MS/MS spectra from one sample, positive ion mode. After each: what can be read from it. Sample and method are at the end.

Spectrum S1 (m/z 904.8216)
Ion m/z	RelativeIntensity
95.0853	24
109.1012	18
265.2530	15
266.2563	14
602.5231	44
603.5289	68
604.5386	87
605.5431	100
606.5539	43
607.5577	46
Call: Composition C57H108NO6+; not identified further. The selected precursor is its M+2 isotope peak. Retention time: 28.0 min.

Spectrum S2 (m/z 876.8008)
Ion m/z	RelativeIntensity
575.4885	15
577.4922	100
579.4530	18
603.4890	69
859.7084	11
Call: Composition C55H106NO6+; not identified further. This scan alone may not settle the call. Some main peaks are unassigned, so the spectrum may be mixed. Retention time: 28.1 min.

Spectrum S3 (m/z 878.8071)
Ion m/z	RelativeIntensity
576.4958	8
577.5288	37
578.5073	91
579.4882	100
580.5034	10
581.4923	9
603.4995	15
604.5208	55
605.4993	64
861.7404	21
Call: Best ion formula, uncertain: C55H106NO6+. The selected precursor is its M+2 isotope peak. Retention time: 28.0 min.

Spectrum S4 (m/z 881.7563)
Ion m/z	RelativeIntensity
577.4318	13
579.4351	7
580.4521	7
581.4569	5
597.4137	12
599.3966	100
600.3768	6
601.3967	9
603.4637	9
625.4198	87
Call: Composition C55H102NaO6+; not identified further. This scan alone may not settle the call. Some main peaks are unassigned, so the spectrum may be mixed. Retention time: 28.0 min.

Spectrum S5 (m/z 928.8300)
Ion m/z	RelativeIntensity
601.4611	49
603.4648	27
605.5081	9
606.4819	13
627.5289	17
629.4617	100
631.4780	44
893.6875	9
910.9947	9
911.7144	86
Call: Composition C59H110NO6+; not identified further. This scan alone may not settle the call. Some main peaks are unassigned, so the spectrum may be mixed. Retention time: 28.0 min.

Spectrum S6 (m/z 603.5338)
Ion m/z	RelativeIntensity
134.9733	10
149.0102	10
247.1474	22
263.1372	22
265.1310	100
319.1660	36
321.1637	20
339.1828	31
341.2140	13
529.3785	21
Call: Composition C39H71O4+; not identified further. This scan alone may not settle the call. Some main peaks are unassigned, so the spectrum may be mixed. Retention time: 28.1 min.

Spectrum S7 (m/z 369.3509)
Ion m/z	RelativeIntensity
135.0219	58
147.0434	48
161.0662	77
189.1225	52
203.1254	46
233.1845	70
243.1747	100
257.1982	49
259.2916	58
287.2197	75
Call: Composition C27H45+; not identified further. This scan alone may not settle the call. Some main peaks are unassigned, so the spectrum may be mixed. Retention time: 28.0 min.

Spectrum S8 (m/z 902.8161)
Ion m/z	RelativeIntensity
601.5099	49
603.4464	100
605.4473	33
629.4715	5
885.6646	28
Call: Best ion formula, uncertain: C57H108NO6+. Some main peaks are unassigned, so the spectrum may be mixed. Retention time: 28.0 min.

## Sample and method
Sample origin: Homo sapiens
Mass spectrometer: LTQ Velos ETD
Clinical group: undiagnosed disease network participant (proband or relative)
Material: blood plasma
Method: LC-MS/MS lipidomics positive mode
Dataset: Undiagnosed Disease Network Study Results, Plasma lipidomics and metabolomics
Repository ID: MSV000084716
